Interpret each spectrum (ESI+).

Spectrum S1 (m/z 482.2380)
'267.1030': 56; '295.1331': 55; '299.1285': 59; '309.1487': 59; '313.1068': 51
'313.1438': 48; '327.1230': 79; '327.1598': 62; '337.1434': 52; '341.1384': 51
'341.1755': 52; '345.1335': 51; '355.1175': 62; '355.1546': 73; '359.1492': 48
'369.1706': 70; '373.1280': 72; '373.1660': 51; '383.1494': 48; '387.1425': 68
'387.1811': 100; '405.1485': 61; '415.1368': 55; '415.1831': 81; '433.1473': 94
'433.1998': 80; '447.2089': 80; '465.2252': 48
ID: Ion C24H36NO9+, likely [M+NH4]+ of C24H32O9; structure open. Some main peaks are unassigned, so the spectrum may be mixed. tR 7.7 min.

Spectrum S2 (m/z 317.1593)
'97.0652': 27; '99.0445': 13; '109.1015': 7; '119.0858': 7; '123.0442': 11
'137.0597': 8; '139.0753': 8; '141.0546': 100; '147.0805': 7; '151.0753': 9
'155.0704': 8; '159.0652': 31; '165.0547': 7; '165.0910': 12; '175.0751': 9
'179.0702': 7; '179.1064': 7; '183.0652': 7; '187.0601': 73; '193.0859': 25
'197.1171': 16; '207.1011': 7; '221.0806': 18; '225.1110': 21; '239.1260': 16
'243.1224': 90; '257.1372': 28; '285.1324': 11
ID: Ion C15H25O7+, likely [M+H]+ of C15H24O7; structure open. Confidence 0.88. tR 7.7 min.
Annotated peaks: m/z 97.0652 C6H9O+; m/z 99.0445 C5H7O2+; m/z 109.1015 C8H13+; m/z 119.0858 C9H11+; m/z 123.0442 C7H7O2+; m/z 137.0597 C8H9O2+; m/z 139.0753 C8H11O2+; m/z 141.0546 C7H9O3+; m/z 147.0805 C10H11O+; m/z 151.0753 C9H11O2+; m/z 155.0704 C8H11O3+; m/z 159.0652 C7H11O4+; m/z 165.0547 C9H9O3+; m/z 165.0910 C10H13O2+; m/z 179.1064 C11H15O2+; m/z 183.0652 C9H11O4+; m/z 187.0601 C8H11O5+; m/z 197.1171 C11H17O3+; m/z 221.0806 C12H13O4+ (loss of C3H12O3)

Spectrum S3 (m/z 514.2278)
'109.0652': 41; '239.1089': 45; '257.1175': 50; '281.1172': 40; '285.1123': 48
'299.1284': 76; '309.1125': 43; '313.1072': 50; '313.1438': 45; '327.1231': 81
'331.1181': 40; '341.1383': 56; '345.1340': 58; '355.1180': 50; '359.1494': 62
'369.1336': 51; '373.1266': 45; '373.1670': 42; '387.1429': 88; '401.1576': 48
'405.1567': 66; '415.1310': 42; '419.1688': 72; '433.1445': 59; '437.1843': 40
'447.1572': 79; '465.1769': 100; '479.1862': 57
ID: Tentative composition C24H36NO11+. This scan alone may not settle the call. tR 7.7 min.

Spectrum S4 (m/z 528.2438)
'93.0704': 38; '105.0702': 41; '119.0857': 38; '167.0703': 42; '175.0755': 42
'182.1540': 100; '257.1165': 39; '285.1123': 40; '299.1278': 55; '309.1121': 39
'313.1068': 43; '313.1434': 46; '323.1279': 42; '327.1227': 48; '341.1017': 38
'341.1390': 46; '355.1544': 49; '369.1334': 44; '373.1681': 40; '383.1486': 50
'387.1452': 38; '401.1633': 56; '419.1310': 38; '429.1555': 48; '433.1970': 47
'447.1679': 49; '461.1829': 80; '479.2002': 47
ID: Tentative composition C25H38NO11+. This scan alone may not settle the call. tR 7.7 min.

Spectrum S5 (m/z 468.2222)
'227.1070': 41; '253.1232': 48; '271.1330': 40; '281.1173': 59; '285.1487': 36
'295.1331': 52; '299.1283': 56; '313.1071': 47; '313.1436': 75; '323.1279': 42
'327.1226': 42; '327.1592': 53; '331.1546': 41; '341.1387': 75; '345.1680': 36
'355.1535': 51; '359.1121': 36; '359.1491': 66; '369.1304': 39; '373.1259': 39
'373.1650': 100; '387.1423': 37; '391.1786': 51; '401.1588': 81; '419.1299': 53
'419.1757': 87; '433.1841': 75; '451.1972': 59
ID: Ion C23H34NO9+, likely [M+NH4]+ of C23H30O9; structure open. tR 7.8 min.

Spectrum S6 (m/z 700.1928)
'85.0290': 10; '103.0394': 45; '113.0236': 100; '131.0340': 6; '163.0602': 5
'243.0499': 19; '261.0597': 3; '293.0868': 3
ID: Ion C26H38NO21+, likely [M+NH4]+ of C26H34O21; structure open. Likely class: Carboxylic acids and derivatives. Confidence 0.89. tR 7.8 min.
Annotated peaks: m/z 85.0290 C4H5O2+; m/z 103.0394 C4H7O3+; m/z 113.0236 C5H5O3+; m/z 131.0340 C5H7O4+; m/z 163.0602 C6H11O5+; m/z 243.0499 C10H11O7+

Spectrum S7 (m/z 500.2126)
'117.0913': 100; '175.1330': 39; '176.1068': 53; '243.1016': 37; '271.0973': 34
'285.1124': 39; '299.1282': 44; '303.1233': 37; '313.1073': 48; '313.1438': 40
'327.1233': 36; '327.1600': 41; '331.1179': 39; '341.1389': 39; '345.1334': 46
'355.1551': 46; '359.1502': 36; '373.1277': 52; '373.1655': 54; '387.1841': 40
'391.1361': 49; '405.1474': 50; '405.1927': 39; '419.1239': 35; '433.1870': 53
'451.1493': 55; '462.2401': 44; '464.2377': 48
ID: Tentative composition C23H34NO11+. This ion alone may not settle the call. tR 7.8 min.

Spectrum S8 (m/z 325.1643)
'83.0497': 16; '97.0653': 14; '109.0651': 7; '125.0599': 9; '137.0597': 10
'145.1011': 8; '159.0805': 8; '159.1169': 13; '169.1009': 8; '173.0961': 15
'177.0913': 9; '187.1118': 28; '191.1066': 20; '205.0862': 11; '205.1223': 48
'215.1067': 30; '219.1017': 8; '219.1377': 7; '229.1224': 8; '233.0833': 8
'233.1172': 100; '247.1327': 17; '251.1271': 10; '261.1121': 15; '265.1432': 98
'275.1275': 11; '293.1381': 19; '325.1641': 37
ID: Ion C17H25O6+, likely [M+H]+ of C17H24O6; structure open. Confidence 0.87. tR 7.8 min.
Annotated peaks: m/z 83.0497 C5H7O+; m/z 97.0653 C6H9O+; m/z 109.0651 C7H9O+; m/z 125.0599 C7H9O2+; m/z 137.0597 C8H9O2+; m/z 145.1011 C11H13+; m/z 159.0805 C11H11O+; m/z 159.1169 C12H15+; m/z 169.1009 C13H13+; m/z 173.0961 C12H13O+; m/z 177.0913 C11H13O2+; m/z 187.1118 C13H15O+; m/z 191.1066 C12H15O2+; m/z 205.0862 C12H13O3+; m/z 205.1223 C13H17O2+; m/z 215.1067 C14H15O2+; m/z 219.1017 C13H15O3+; m/z 219.1377 C14H19O2+; m/z 229.1224 C15H17O2+ (loss of C2H8O4); m/z 233.1172 C14H17O3+ (loss of C3H8O3); m/z 247.1327 C15H19O3+ (loss of C2H6O3); m/z 261.1121 C15H17O4+ (loss of C2H8O2); m/z 265.1432 C15H21O4+ (loss of C2H4O2); m/z 325.1641 precursor

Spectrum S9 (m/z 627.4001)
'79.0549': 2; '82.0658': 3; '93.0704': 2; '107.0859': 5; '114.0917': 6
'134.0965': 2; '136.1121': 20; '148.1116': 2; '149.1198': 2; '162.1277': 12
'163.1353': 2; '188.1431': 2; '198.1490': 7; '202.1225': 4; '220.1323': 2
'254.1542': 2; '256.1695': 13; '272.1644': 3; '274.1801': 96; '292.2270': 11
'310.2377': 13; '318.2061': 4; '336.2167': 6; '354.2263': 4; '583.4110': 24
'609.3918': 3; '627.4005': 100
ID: Ion C36H55N2O7+, likely [M+H]+ of C36H54N2O7; structure open. Confidence 0.87. tR 7.8 min.
Annotated peaks: m/z 107.0859 C8H11+; m/z 114.0917 C6H12NO+; m/z 136.1121 C9H14N+; m/z 162.1277 C11H16N+; m/z 198.1490 C11H20NO2+; m/z 256.1695 C17H22NO+; m/z 274.1801 C17H24NO2+; m/z 292.2270 C18H30NO2+; m/z 310.2377 C18H32NO3+; m/z 583.4110 C35H55N2O5+ (loss of CO2); m/z 627.4005 precursor

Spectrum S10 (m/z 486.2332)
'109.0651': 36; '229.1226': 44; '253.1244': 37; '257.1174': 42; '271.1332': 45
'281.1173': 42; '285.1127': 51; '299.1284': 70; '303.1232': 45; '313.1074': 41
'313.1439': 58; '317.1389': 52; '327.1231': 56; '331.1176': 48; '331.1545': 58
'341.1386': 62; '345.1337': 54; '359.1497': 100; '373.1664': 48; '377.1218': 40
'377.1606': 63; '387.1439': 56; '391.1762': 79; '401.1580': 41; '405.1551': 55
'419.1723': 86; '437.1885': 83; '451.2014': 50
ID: Ion C23H36NO10+, likely [M+NH4]+ of C23H32O10; structure open. tR 7.9 min.

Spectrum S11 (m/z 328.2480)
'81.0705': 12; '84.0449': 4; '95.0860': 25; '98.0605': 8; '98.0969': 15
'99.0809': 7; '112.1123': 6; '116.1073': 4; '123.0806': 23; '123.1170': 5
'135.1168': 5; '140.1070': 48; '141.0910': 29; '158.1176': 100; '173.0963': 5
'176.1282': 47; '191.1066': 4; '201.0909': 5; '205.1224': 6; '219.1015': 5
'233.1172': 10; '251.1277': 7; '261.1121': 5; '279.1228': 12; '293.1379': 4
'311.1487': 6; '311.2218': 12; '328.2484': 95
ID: [M+H]+ of C18H33NO4; a weak lead is CC(C)CC1NC(=O)CCCCCCCC(C)OC(=O)CC1O or something close to it. Confidence 0.55. tR 7.9 min.
Annotated peaks: m/z 81.0705 C6H9+; m/z 84.0449 C4H6NO+; m/z 95.0860 C7H11+; m/z 98.0605 C5H8NO+; m/z 98.0969 C6H12N+; m/z 99.0809 C6H11O+; m/z 112.1123 C7H14N+; m/z 116.1073 C6H14NO+; m/z 123.0806 C8H11O+; m/z 123.1170 C9H15+; m/z 135.1168 C10H15+; m/z 140.1070 C8H14NO+; m/z 141.0910 C8H13O2+; m/z 158.1176 C8H16NO2+; m/z 173.0963 C12H13O+; m/z 176.1282 C8H18NO3+; m/z 311.2218 C18H31O4+ (loss of NH3); m/z 328.2484 precursor

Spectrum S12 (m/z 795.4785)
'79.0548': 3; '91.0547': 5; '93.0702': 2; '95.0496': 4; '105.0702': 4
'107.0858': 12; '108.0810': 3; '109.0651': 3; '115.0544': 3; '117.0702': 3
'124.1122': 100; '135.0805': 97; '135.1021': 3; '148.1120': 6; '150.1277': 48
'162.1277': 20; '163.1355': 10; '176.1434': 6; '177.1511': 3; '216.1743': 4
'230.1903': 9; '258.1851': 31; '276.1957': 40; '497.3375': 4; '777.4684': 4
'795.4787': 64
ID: By mass alone: 150.1277 C10H16N+, 135.0805 C9H11O+, 124.1122 C8H14N+, 107.0858 C8H11+. tR 7.9 min.

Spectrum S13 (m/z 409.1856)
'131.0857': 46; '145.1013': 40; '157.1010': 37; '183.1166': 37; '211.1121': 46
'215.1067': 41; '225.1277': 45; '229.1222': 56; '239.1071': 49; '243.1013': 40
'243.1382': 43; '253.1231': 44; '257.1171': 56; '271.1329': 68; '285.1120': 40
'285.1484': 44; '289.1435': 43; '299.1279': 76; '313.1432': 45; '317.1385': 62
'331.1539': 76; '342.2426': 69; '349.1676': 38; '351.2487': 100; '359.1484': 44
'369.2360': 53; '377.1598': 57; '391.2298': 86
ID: Ion C21H29O8+, likely [M+H]+ of C21H28O8; structure open. Confidence 0.97. tR 8.0 min.
Annotated peaks: m/z 131.0857 C10H11+; m/z 145.1013 C11H13+; m/z 157.1010 C12H13+; m/z 183.1166 C14H15+; m/z 211.1121 C15H15O+; m/z 215.1067 C14H15O2+; m/z 225.1277 C16H17O+; m/z 229.1222 C15H17O2+; m/z 243.1013 C15H15O3+; m/z 243.1382 C16H19O2+; m/z 257.1171 C16H17O3+; m/z 271.1329 C17H19O3+; m/z 285.1484 C18H21O3+; m/z 289.1435 C17H21O4+; m/z 299.1279 C18H19O4+; m/z 317.1385 C18H21O5+ (loss of C3H8O3); m/z 377.1598 C20H25O7+ (loss of CH4O)

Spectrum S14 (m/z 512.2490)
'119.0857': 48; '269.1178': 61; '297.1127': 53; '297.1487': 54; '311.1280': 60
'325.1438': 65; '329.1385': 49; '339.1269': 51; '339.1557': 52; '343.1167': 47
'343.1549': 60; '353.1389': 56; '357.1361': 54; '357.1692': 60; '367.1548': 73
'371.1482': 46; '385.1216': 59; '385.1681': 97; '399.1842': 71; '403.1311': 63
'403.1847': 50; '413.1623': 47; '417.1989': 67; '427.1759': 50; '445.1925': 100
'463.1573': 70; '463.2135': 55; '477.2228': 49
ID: Tentative composition C25H38NO10+. This scan alone may not settle the call. tR 8.0 min.

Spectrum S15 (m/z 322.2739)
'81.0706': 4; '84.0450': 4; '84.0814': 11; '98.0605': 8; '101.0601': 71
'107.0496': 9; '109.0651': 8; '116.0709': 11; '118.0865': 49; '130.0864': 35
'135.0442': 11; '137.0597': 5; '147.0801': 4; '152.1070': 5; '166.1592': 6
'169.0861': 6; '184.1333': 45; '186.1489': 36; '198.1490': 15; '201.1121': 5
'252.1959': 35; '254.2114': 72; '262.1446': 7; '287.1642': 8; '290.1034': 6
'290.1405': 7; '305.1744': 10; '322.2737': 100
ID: Ion C20H36NO2+, likely [M+H]+ of C20H35NO2; structure open. Confidence 0.87. tR 8.0 min.
Annotated peaks: m/z 81.0706 C6H9+; m/z 84.0450 C4H6NO+; m/z 84.0814 C5H10N+; m/z 98.0605 C5H8NO+; m/z 101.0601 C5H9O2+; m/z 107.0496 C7H7O+; m/z 109.0651 C7H9O+; m/z 116.0709 C5H10NO2+; m/z 118.0865 C5H12NO2+; m/z 130.0864 C6H12NO2+; m/z 135.0442 C8H7O2+; m/z 137.0597 C8H9O2+; m/z 147.0801 C10H11O+; m/z 152.1070 C9H14NO+; m/z 166.1592 C11H20N+; m/z 184.1333 C10H18NO2+; m/z 186.1489 C10H20NO2+; m/z 198.1490 C11H20NO2+; m/z 252.1959 C15H26NO2+ (loss of C5H10); m/z 254.2114 C15H28NO2+ (loss of C5H8); m/z 322.2737 precursor

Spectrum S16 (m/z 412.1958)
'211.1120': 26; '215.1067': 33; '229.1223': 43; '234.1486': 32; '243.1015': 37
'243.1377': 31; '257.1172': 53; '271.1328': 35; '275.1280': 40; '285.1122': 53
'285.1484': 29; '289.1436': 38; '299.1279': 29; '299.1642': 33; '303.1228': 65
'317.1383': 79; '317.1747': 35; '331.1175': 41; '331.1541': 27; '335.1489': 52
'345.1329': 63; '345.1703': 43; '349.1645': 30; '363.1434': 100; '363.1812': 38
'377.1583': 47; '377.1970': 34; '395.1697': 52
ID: Ion formula C20H30NO8+; adduct and structure open. Confidence 1.00. tR 8.0 min.
Annotated peaks: m/z 211.1120 C15H15O+; m/z 215.1067 C14H15O2+; m/z 229.1223 C15H17O2+; m/z 234.1486 C14H20NO2+; m/z 243.1377 C16H19O2+; m/z 271.1328 C17H19O3+; m/z 275.1280 C16H19O4+; m/z 285.1122 C17H17O4+; m/z 285.1484 C18H21O3+; m/z 289.1436 C17H21O4+; m/z 299.1279 C18H19O4+; m/z 299.1642 C19H23O3+; m/z 303.1228 C17H19O5+; m/z 317.1383 C18H21O5+ (loss of C2H9NO3); m/z 317.1747 C19H25O4+ (loss of CH5NO4); m/z 331.1541 C19H23O5+ (loss of CH7NO3); m/z 335.1489 C18H23O6+ (loss of C2H7NO2); m/z 349.1645 C19H25O6+ (loss of CH5NO2)

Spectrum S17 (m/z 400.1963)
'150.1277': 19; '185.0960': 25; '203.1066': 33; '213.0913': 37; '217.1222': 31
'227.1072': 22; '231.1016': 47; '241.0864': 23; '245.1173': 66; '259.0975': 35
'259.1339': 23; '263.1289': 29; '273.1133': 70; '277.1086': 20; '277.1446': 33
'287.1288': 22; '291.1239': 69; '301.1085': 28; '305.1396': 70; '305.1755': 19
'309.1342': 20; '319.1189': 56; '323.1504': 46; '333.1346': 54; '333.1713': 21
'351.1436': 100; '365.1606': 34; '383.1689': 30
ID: Ion C19H30NO8+, likely [M+NH4]+ of C19H26O8; structure open. Confidence 0.98. tR 8.0 min.
Annotated peaks: m/z 150.1277 C10H16N+; m/z 185.0960 C13H13O+; m/z 203.1066 C13H15O2+; m/z 213.0913 C14H13O2+; m/z 217.1222 C14H17O2+; m/z 259.1339 C16H19O3+; m/z 263.1289 C15H19O4+; m/z 273.1133 C16H17O4+; m/z 277.1446 C16H21O4+; m/z 287.1288 C17H19O4+; m/z 291.1239 C16H19O5+; m/z 301.1085 C17H17O5+ (loss of C2H13NO3); m/z 305.1396 C17H21O5+ (loss of C2H9NO3); m/z 305.1755 C18H25O4+ (loss of CH5NO4); m/z 309.1342 C16H21O6+ (loss of C3H9NO2); m/z 319.1189 C17H19O6+ (loss of C2H11NO2); m/z 323.1504 C17H23O6+ (loss of C2H7NO2); m/z 333.1346 C18H21O6+ (loss of CH9NO2); m/z 365.1606 C19H25O7+ (loss of H2O + NH3)

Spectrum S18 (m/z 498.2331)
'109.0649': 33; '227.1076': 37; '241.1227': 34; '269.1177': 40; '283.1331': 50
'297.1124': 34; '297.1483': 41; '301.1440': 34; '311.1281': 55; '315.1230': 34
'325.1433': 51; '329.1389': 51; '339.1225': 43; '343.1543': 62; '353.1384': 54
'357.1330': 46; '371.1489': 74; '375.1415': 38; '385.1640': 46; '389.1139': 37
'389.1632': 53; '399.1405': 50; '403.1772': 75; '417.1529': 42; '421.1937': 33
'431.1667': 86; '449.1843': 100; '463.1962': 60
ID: Tentative composition C24H36NO10+. tR 8.0 min.

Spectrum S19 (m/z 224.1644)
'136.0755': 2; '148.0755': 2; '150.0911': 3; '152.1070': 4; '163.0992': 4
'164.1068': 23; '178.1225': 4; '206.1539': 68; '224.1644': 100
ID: Ion C13H22NO2+, likely [M+H]+ of C13H21NO2; structure open. Confidence 0.86. tR 8.0 min.
Annotated peaks: m/z 150.0911 C9H12NO+ (loss of C4H10O); m/z 152.1070 C9H14NO+ (loss of C4H8O); m/z 164.1068 C10H14NO+ (loss of C3H8O); m/z 178.1225 C11H16NO+ (loss of C2H6O); m/z 206.1539 C13H20NO+ (loss of H2O); m/z 224.1644 precursor

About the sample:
Source given for the study: environmental samples
Acquired on: Q Exactive
Sample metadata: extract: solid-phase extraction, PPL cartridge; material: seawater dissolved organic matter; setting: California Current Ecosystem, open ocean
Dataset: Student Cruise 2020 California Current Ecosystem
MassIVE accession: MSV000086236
